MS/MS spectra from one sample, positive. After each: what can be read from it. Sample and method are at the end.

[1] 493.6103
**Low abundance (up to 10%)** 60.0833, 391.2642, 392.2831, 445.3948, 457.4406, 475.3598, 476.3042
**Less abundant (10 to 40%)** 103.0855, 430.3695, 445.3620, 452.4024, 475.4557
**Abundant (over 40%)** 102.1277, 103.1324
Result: Small ions: 103.0855 C4H11N2O+, 102.1277 C6H16N+. No confident formula. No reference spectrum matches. It comes off at 5.4 min.

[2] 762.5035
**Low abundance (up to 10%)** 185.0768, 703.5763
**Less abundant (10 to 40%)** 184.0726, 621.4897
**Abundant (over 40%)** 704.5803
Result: Composition C43H73NO8P+; not identified further. It comes off at 5.8 min.

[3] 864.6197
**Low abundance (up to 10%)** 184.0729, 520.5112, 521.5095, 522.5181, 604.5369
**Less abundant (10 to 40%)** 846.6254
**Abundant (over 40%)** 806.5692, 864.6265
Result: Tentative composition C46H88NO13+. What was isolated is the M+2 isotope of that ion. It comes off at 5.8 min.

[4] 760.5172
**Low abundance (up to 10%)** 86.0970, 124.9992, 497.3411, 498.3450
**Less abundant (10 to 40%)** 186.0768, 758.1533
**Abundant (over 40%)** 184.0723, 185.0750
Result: Lipid PS 34:2 (C40H74NO10P, [M+H]+); chains and positions are not fixed. It comes off at 6.3 min.

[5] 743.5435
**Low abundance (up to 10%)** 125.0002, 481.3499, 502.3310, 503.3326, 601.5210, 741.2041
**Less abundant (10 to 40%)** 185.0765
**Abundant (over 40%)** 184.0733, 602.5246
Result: Tentative composition C41H77NO8P+. What was isolated is the M+1 isotope of that ion. It comes off at 6.6 min.

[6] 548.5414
**Low abundance (up to 10%)** 82.0694, 224.2401, 252.2708, 254.2524, 282.2969, 530.5630, 531.4185
**Less abundant (10 to 40%)** 236.2363 [C16H30N+], 264.2653, 530.5286 [C36H68NO+ loss of H2O]
**Abundant (over 40%)** 548.5421 [precursor]
Result: Tentative composition C36H70NO2+. This ion alone may not settle the call. It comes off at 7.4 min.

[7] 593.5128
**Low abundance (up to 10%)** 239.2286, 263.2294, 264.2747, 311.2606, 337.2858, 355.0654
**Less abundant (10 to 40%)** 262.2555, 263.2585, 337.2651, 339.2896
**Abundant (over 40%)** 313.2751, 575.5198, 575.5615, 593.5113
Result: Tentative composition C37H69O5+. This scan alone may not settle the call. Some main peaks are unassigned, so the spectrum may be mixed. It comes off at 7.6 min.

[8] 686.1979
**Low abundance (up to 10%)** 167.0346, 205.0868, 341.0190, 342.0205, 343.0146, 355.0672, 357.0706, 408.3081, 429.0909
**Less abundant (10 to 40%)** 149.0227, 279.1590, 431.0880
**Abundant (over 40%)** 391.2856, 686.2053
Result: No confident formula. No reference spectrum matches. It comes off at 8.1 min.

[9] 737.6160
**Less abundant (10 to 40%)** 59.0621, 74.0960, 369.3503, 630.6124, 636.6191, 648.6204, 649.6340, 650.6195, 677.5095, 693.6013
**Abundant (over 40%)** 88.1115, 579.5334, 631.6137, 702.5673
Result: Small ions: 88.1115 C5H14N+, 74.0960 C4H12N+. No confident formula. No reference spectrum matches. It comes off at 8.4 min.

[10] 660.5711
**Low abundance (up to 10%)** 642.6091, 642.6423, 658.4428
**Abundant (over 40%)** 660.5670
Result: Composition C40H79KNO3+; not identified further. This ion alone may not settle the call. It comes off at 8.5 min.

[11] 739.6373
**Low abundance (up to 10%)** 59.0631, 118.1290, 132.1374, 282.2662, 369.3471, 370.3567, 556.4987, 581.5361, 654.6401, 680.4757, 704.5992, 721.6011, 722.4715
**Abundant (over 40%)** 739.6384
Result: Precursor loses H2O + NH3 to 704.5992. Small ions: 132.1374 C7H18NO+. No confident formula. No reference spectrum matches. It comes off at 8.5 min.

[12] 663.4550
**Low abundance (up to 10%)** 262.2530, 263.2556, 264.2689, 383.1431, 439.2050 [C26H32O4P+], 627.6238
**Less abundant (10 to 40%)** 495.2650 [C30H40O4P+], 551.3293 [C34H48O4P+], 607.3879 [C38H56O4P+ loss of C4H8], 645.6390
**Abundant (over 40%)** 663.4545 [precursor]
Result: Likely Tris(2,4-di-tert-butylphenyl)phosphate, CC(C)(C)c1ccc(OP(=O)(Oc2ccc(C(C)(C)C)cc2C(C)(C)C)Oc2ccc(C(C)(C)C)cc2C(C)(C)C)c(C(C)(C)C)c1 or a close isomer (C42H63O4P, [M+H]+). It comes off at 8.7 min.
Candidates for C42H63O4P [M+H]+, with the chance of each: Tris(2,4-di-tert-butylphenyl)phosphate, CC(C)(C)c1ccc(OP(=O)(Oc2ccc(C(C)(C)C)cc2C(C)(C)C)Oc2ccc(C(C)(C)C)cc2C(C)(C)C)c(C(C)(C)C)c1 0.42 | tris(3,5-ditert-butylphenyl) phosphate, CC(C)(C)c1cc(OP(=O)(Oc2cc(C(C)(C)C)cc(C(C)(C)C)c2)Oc2cc(C(C)(C)C)cc(C(C)(C)C)c2)cc(C(C)(C)C)c1 0.06 | tris(2,5-ditert-butylphenyl) phosphate, CC(C)(C)c1ccc(C(C)(C)C)c(OP(=O)(Oc2cc(C(C)(C)C)ccc2C(C)(C)C)Oc2cc(C(C)(C)C)ccc2C(C)(C)C)c1 0.04 | tris(3,4-ditert-butylphenyl) phosphate, CC(C)(C)c1ccc(OP(=O)(Oc2ccc(C(C)(C)C)c(C(C)(C)C)c2)Oc2ccc(C(C)(C)C)c(C(C)(C)C)c2)cc1C(C)(C)C 0.04 | other 0.44

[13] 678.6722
**Low abundance (up to 10%)** 264.2670, 291.2311, 294.3139, 296.3307, 312.3261 [C20H42NO+], 369.3501, 580.5395, 642.6549 [C44H84NO+ loss of 2 H2O], 643.6422, 661.4529, 661.6641
**Abundant (over 40%)** 660.6633 [C44H86NO2+ loss of H2O], 678.6738 [precursor]
Result: A weak lead: Cer 44:1;O2, C44H87NO3, [M+H]+. It comes off at 9.1 min.

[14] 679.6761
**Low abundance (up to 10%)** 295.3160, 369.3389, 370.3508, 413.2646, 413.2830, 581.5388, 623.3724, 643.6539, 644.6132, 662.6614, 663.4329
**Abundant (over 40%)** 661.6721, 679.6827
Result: Probably Cer 44:1;O2, C44H87NO3, as [M+H]+. What was isolated is the M+1 isotope of that ion. It comes off at 9.1 min.

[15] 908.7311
**Low abundance (up to 10%)** 311.2573 [C19H35O3+], 337.2734, 573.4895, 587.4680 [C37H63O5+], 595.4662, 601.5169 [C39H69O4+], 621.4877 [C41H65O4+], 623.5016 [C41H67O4+], 625.5197, 873.6949 [C57H93O6+ loss of H2O + NH3]
**Less abundant (10 to 40%)** 597.4879 [C39H65O4+], 599.5020 [C39H67O4+], 891.7062 [C57H95O7+ loss of NH3]
**Abundant (over 40%)** 908.7380 [precursor]
Result: C57H98NO7+; most likely C57H94O7 as [M+NH4]+. No structure assigned. Class: Glycerolipids. It comes off at 9.4 min.

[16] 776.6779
**Low abundance (up to 10%)** 479.4088 [C30H55O4+], 481.4287, 494.4955, 503.4100 [C32H55O4+], 505.4254 [C32H57O4+], 517.4280, 519.4365 [C33H59O4+], 520.5122, 522.5262 [C34H68NO2+], 559.4735 [C36H63O4+], 561.4875 [C36H65O4+], 758.7436
**Less abundant (10 to 40%)** 575.5056 [C37H67O4+]
**Abundant (over 40%)** 776.6793 [precursor]
Result: Composition C48H90NO6+; not identified further. This scan alone may not settle the call. It comes off at 9.5 min.

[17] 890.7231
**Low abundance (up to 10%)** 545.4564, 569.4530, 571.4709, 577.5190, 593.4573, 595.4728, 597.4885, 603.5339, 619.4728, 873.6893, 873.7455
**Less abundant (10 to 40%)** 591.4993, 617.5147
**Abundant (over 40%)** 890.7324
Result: No confident formula. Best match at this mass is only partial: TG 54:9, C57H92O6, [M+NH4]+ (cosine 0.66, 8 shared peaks). It comes off at 9.5 min.

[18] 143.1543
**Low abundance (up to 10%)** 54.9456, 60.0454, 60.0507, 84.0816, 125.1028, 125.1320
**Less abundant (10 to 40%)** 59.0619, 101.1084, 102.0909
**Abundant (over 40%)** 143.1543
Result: Tentative composition C8H19N2+. This ion alone may not settle the call. It comes off at 9.7 min.

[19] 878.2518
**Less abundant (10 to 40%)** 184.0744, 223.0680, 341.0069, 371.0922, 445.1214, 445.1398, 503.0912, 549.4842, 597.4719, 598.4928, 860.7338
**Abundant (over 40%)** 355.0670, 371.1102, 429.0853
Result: Likely siloxane background ion. This scan alone may not settle the call. It comes off at 9.8 min.

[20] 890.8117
**Low abundance (up to 10%)** 88.1131, 264.2669 [C18H34N+], 586.5986, 605.5472 [C39H73O4+], 617.5106
**Less abundant (10 to 40%)** 575.5067, 603.5366 [C39H71O4+], 873.7475
**Abundant (over 40%)** 577.5185 [C37H69O4+], 579.5347 [C37H71O4+]
Result: C56H108NO6+; most likely C56H104O6 as [M+NH4]+. No structure assigned. This scan alone may not settle the call. It comes off at 10.1 min.

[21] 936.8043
**Low abundance (up to 10%)** 589.5152 [C38H69O4+], 615.5333 [C40H71O4+], 617.5497 [C40H73O4+], 632.6316 [C42H82NO2+], 637.5162 [C42H69O4+], 639.5250, 649.5229 [C39H71NO6+•], 651.5375, 918.8638, 919.7720 [C60H103O6+ loss of NH3], 930.7574
**Less abundant (10 to 40%)** 591.5318 [C38H71O4+], 854.7272
**Abundant (over 40%)** 936.8021 [precursor]
Result: Composition C60H106NO6+; not identified further. Class: Glycerolipids. It comes off at 10.3 min.

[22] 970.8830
**Low abundance (up to 10%)** 279.1606, 280.1621, 599.4990 [C39H67O4+], 601.5219, 603.5366 [C39H71O4+], 659.5961 [C43H79O4+], 845.5464, 905.6520, 953.8230, 955.7849
**Less abundant (10 to 40%)** 88.1124
**Abundant (over 40%)** 970.8774 [precursor]
Result: Tentative composition C62H116NO6+. It comes off at 10.5 min.

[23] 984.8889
**Low abundance (up to 10%)** 88.1122, 551.4926, 577.5190 [C37H69O4+], 591.5480, 687.5825, 850.7820 [C53H104NO6+], 883.7516, 883.8205 [C62H107O2+], 966.9384, 967.7812, 981.6218, 981.7722
**Less abundant (10 to 40%)** 102.1276
**Abundant (over 40%)** 984.8905 [precursor]
Result: Tentative composition C63H118NO6+. It comes off at 10.5 min.

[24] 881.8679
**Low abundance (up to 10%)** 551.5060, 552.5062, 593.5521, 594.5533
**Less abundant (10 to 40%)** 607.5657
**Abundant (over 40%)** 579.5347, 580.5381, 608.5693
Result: Tentative composition C55H113N2O5+. This ion alone may not settle the call. It comes off at 11.0 min.

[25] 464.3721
**Low abundance (up to 10%)** 88.1124 [C5H14N+], 149.0213, 341.0493, 343.0158, 429.0821, 429.3714, 431.0891, 447.1182, 447.3507
**Abundant (over 40%)** 74.0971 [C4H12N+], 464.3745 [precursor]
Result: Tentative composition C28H50NO4+. It comes off at 12.1 min.

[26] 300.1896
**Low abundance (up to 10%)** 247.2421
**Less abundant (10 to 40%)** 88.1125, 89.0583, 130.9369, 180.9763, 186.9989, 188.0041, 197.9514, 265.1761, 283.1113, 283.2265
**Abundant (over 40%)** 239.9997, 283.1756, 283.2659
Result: Small ions: 88.1125 C5H14N+. No confident formula. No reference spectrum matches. It comes off at 12.5 min.

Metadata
Sample metadata: run type: pooled QC; method: reversed-phase LC-MS positive mode QTOF
Dataset: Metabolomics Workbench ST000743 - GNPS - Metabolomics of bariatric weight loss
